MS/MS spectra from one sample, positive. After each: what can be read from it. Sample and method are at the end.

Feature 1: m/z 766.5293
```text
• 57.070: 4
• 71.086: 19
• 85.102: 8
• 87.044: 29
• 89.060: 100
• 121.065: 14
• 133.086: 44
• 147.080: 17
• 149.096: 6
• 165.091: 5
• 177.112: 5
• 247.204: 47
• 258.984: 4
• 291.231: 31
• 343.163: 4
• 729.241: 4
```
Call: Tentatively CCCCCCCCCc1ccc(OCCOCCOCCOCCOCCOCCOCCOCCOCCOCCOCCOCCO)cc1 or a related isomer (C39H72O13, [M+NH4]+). Likely class: Phenol ethers. Retention time: 9.7 min.
Peak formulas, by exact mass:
- 71.086 = C5H11+
- 85.102 = C6H13+
- 87.044 = C4H7O2+
- 89.060 = C4H9O2+
- 121.065 = C8H9O+
- 133.086 = C6H13O3+
- 147.080 = C10H11O+
- 149.096 = C10H13O+
- 165.091 = C10H13O2+
- 177.112 = C8H17O4+
- 247.204 = C17H27O+
- 291.231 = C19H31O2+
Structure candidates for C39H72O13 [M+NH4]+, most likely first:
- 34% CCCCCCCCCc1ccc(OCCOCCOCCOCCOCCOCCOCCOCCOCCOCCOCCOCCO)cc1
- 10% CCCCCCC(C)(C)c1ccc(OCCOCCOCCOCCOCCOCCOCCOCCOCCOCCOCCOCCO)cc1
- 6% CCC(C)CCC(CC)c1ccc(OCCOCCOCCOCCOCCOCCOCCOCCOCCOCCOCCOCCO)cc1
- 3% CCCCC(CCCC)c1ccc(OCCOCCOCCOCCOCCOCCOCCOCCOCCOCCOCCOCCO)cc1
- 47% not listed

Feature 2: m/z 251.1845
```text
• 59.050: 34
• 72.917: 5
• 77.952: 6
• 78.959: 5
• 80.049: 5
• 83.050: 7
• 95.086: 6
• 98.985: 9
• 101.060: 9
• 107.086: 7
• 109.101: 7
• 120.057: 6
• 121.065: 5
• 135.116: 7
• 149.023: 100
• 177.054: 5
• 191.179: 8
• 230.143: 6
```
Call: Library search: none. No confident formula. Low-mass fragments fit 109.101 C8H13+, 107.086 C8H11+, 95.086 C7H11+, 59.050 C3H7O+. Retention time: 9.8 min.

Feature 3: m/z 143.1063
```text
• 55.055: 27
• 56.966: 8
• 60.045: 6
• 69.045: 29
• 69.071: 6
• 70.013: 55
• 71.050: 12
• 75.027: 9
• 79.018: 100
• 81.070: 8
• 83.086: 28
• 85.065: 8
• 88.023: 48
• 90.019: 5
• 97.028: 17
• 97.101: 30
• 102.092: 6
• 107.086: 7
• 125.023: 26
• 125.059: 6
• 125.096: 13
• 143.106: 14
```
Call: Likely formula C8H14O2 ([M+H]+, ion C8H15O2+). Much of the strong signal is not assigned to this ion. Retention time: 9.7 min.

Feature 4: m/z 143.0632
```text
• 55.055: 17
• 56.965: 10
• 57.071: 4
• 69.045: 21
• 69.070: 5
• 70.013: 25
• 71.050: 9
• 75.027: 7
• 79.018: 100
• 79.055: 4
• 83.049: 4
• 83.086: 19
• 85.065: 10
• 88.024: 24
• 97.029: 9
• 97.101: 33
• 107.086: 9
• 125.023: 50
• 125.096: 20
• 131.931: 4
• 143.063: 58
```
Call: Best ion formula, uncertain: C6H11N2S+. The call may need more than this one scan. Much of the strong signal is not assigned to this ion. Retention time: 9.7 min.

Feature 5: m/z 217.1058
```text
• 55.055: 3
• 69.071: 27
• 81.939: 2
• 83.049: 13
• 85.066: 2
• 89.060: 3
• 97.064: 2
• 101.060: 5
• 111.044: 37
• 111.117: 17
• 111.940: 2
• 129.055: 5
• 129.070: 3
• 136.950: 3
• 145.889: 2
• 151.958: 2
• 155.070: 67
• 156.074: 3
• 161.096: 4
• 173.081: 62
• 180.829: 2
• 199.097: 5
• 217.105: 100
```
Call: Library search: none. Ranked ion formulas (unconfirmed): C10H17O5+ 0.67. Top candidate: [M+H]+ of C10H16O5. If C10H17O5+: fragments: 199.097 C10H15O4+, 173.081 C8H13O4+, 155.070 C8H11O3+, 129.055 C6H9O3+, 111.117 C8H15+, 111.044 C6H7O2+, 101.060 C5H9O2+, 89.060 C4H9O2+, 83.049 C5H7O+, 69.071 C5H9+. Retention time: 9.7 min.

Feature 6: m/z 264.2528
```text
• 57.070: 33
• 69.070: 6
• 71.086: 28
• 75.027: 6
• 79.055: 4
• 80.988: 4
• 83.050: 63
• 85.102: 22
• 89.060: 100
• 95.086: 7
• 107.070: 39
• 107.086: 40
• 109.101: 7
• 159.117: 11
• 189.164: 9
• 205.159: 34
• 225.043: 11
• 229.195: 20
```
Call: Best ion formula, uncertain: C14H34NO3+. Retention time: 9.7 min.
Peak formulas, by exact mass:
- 57.070 = C4H9+
- 69.070 = C5H9+ loss of C9H25NO3
- 71.086 = C5H11+ loss of C9H23NO3
- 83.050 = C5H7O+ loss of C9H27NO2
- 85.102 = C6H13+ loss of C8H21NO3
- 95.086 = C7H11+ loss of C7H23NO3
- 107.070 = C4H11O3+ loss of C10H23N
- 107.086 = C8H11+ loss of C6H23NO3
- 109.101 = C8H13+ loss of C6H21NO3
Structure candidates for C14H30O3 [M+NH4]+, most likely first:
- 13% 2-(2-decoxyethoxy)ethanol, CCCCCCCCCCOCCOCCO
- 87% not listed

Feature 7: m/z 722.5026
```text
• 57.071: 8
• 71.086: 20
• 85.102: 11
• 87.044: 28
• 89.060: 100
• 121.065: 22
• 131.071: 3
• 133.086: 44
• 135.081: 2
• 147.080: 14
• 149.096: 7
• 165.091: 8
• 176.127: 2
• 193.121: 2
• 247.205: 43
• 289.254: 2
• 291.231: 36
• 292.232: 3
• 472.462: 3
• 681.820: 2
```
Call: Tentatively CCCCCCCCCc1ccc(OCCOCCOCCOCCOCCOCCOCCOCCOCCOCCOCCO)cc1 or a related isomer (C37H68O12, [M+NH4]+). Likely class: Phenol ethers. Retention time: 9.7 min.
Peak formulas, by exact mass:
- 57.071 = C4H9+
- 71.086 = C5H11+
- 85.102 = C6H13+
- 87.044 = C4H7O2+
- 89.060 = C4H9O2+
- 121.065 = C8H9O+
- 133.086 = C6H13O3+
- 147.080 = C10H11O+
- 149.096 = C10H13O+
- 165.091 = C10H13O2+
- 247.205 = C17H27O+
- 291.231 = C19H31O2+
Structure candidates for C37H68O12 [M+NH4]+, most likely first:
- 37% CCCCCCCCCc1ccc(OCCOCCOCCOCCOCCOCCOCCOCCOCCOCCOCCO)cc1
- 11% CCCCCCC(C)(C)c1ccc(OCCOCCOCCOCCOCCOCCOCCOCCOCCOCCOCCO)cc1
- 6% CCC(C)CCC(CC)c1ccc(OCCOCCOCCOCCOCCOCCOCCOCCOCCOCCOCCO)cc1
- 46% not listed

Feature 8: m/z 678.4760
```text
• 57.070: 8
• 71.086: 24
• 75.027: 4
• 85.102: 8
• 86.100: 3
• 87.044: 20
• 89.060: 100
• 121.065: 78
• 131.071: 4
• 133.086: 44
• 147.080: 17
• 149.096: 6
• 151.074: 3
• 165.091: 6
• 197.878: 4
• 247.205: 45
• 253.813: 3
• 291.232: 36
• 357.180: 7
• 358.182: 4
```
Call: Tentatively CC(C)CCCCCCc1ccc(OCCOCCOCCOCCOCCOCCOCCOCCOCCOCCO)cc1 or a related isomer (C35H64O11, [M+NH4]+). Likely class: Phenol ethers. Retention time: 9.7 min.
Peak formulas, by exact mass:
- 57.070 = C4H9+
- 71.086 = C5H11+
- 85.102 = C6H13+
- 87.044 = C4H7O2+
- 89.060 = C4H9O2+
- 121.065 = C8H9O+
- 133.086 = C6H13O3+
- 147.080 = C10H11O+
- 149.096 = C10H13O+
- 165.091 = C10H13O2+
- 247.205 = C17H27O+
- 291.232 = C19H31O2+
Structure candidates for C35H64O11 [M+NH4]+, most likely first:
- 29% CCCCCCCCCc1ccc(OCCOCCOCCOCCOCCOCCOCCOCCOCCOCCO)cc1
- 14% CCCCCCC(C)(C)c1ccc(OCCOCCOCCOCCOCCOCCOCCOCCOCCOCCO)cc1
- 6% CC(C)C(C)CC(C)(C)c1ccc(OCCOCCOCCOCCOCCOCCOCCOCCOCCOCCO)cc1
- 3% CC(C)CCCCCCc1ccc(OCCOCCOCCOCCOCCOCCOCCOCCOCCOCCO)cc1
- 48% not listed

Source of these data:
Organisms in the study include: Bacteria, Fungi
MS platform: Q Exactive Plus
Material: building material coupon swab
Setting: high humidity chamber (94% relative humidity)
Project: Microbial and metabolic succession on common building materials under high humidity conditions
Tags: metabolomics, built environment
